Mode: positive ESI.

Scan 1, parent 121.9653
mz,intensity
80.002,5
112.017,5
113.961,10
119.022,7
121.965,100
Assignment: Likely inorganic or metal-containing ion. A better scan would help confirm this. Estimated probability 0.74. It comes off at 3.8 min.

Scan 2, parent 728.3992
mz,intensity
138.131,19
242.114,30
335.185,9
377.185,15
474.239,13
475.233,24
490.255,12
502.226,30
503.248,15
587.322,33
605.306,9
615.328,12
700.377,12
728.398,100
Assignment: Tentative composition C36H54N7O9+. A better scan would help confirm this. Estimated probability 0.77. It comes off at 3.9 min.
Assigned peaks: 728.398 C36H54N7O9+ (precursor) | 377.185 C23H25N2O3+
Ranked candidates for C36H53N7O9 [M+H]+: 0.10 CC(C)CC1NC(=O)C(Cc2ccc(O)cc2)NC(=O)CNC(=O)C(CO)NC(=O)C2CCCN2C(=O)C2CCCN2C(=O)C(CC(C)C)NC1=O | 0.03 Citrusin III, CC(C)CC1NC(=O)C2CCCN2C(=O)C(CO)NC(=O)CNC(=O)C(Cc2ccc(O)cc2)NC(=O)C2CCCN2C(=O)C(CC(C)C)NC1=O | 0.87 not listed

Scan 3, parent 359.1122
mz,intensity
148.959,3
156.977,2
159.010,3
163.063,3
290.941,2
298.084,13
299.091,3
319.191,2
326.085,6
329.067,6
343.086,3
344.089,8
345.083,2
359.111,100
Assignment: C19H19O7+; most likely C19H18O7 as [M+H]+. No structure assigned. It comes off at 4.0 min.

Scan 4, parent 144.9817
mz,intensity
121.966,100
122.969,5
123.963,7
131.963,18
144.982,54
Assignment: Likely inorganic or metal-containing ion. Estimated probability 0.80. It comes off at 4.1 min.

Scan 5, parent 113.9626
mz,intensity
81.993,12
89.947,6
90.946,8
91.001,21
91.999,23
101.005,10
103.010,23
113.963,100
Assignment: Likely inorganic or metal-containing ion. A better scan would help confirm this. Estimated probability 0.61. It comes off at 4.3 min.

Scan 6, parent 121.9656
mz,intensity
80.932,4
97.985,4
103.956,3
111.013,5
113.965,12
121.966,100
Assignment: Likely inorganic or metal-containing ion. A better scan would help confirm this. Estimated probability 0.74. It comes off at 4.3 min.

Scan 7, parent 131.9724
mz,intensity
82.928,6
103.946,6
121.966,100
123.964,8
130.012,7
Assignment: Likely inorganic or metal-containing ion. A better scan would help confirm this. Estimated probability 0.77. It comes off at 4.4 min.

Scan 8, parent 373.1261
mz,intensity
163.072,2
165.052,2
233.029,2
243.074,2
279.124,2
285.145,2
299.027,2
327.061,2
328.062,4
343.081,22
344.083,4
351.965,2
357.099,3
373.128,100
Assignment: C20H21O7+; most likely C20H20O7 as [M+H]+. No structure assigned. A better scan would help confirm this. Estimated probability 0.80. It comes off at 4.5 min.
Assigned peaks: 373.128 C20H21O7+ (precursor) | 343.081 C18H15O7+ (loss of C2H6)

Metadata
Source: Citrus sinensis
Instrument: maXis 4G
Strain: Valencia orange
Extract: ethanol
Material: leaf
Project: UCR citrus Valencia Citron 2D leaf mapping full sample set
